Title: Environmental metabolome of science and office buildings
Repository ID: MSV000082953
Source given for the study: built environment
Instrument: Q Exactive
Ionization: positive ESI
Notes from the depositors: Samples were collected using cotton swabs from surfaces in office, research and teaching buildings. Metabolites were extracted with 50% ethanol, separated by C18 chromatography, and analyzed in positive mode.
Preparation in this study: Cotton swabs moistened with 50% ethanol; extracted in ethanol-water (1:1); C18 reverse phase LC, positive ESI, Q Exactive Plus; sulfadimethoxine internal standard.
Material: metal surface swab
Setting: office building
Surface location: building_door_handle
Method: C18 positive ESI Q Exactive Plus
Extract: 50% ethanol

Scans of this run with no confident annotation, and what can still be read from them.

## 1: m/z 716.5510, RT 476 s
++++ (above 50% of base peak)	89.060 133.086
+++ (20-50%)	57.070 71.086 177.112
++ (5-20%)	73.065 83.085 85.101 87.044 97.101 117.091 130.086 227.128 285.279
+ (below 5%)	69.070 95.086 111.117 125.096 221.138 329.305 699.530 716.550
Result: Tentatively CCCCCCCCCCCCCCOCCOCCOCCOCCOCCOCCOCCOCCOCCOCCOCCO or a related isomer (C36H74O12, [M+NH4]+). Class: Organooxygen compounds. (p = 0.55).
Peak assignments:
  57.070 C4H9+
  71.086 C5H11+
  73.065 C4H9O+
  83.085 C6H11+
  85.101 C6H13+
  87.044 C4H7O2+
  89.060 C4H9O2+
  95.086 C7H11+
  97.101 C7H13+
  117.091 C6H13O2+
  133.086 C6H13O3+
  177.112 C8H17O4+
  221.138 C10H21O5+
  227.128 C12H19O4+
  285.279 C18H37O2+
  329.305 C20H41O3+
  716.550 precursor
Ranked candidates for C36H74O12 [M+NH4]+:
  CCCCCCCCCCCCCCOCCOCCOCCOCCOCCOCCOCCOCCOCCOCCOCCO (0.55)
  not listed (0.45)

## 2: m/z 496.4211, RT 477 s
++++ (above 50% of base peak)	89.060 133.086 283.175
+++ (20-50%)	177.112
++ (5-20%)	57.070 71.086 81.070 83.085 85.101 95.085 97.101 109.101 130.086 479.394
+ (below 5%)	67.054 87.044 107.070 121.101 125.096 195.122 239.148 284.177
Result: Ion formula probably C26H58NO7+. (p = 0.67).
Peak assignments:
  57.070 C4H9+
  71.086 C5H11+
  81.070 C6H9+
  83.085 C6H11+
  85.101 C6H13+
  95.085 C7H11+
  97.101 C7H13+
  109.101 C8H13+
  195.122 C8H19O5+
  239.148 C10H23O6+
  283.175 C12H27O7+
  479.394 C26H55O7+
Ranked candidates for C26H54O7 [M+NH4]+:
  3,6,9,12,15,18-Hexaoxadotriacontan-1-ol, CCCCCCCCCCCCCCOCCOCCOCCOCCOCCOCCO (0.41)
  not listed (0.59)

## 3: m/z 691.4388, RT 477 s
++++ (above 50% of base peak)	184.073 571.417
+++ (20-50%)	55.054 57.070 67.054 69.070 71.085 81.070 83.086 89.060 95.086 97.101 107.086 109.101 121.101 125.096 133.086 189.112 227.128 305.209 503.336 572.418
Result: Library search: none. Candidate ion formulas, none certain: C37H64NaO10+ 0.59. The first would be C37H64O10 as [M+Na]+. Under C37H64NaO10+: assigned ions: 571.417 C30H60NaO8+, 503.336 C30H47O6+, 305.209 C17H30NaO3+, 227.128 C12H19O4+, 189.112 C9H17O4+, 121.101 C9H13+, 109.101 C8H13+, 107.086 C8H11+, 97.101 C7H13+, 95.086 C7H11+, 83.086 C6H11+, 81.070 C6H9+, 71.085 C5H11+, 69.070 C5H9+, 67.054 C5H7+, 57.070 C4H9+, 55.054 C4H7+.
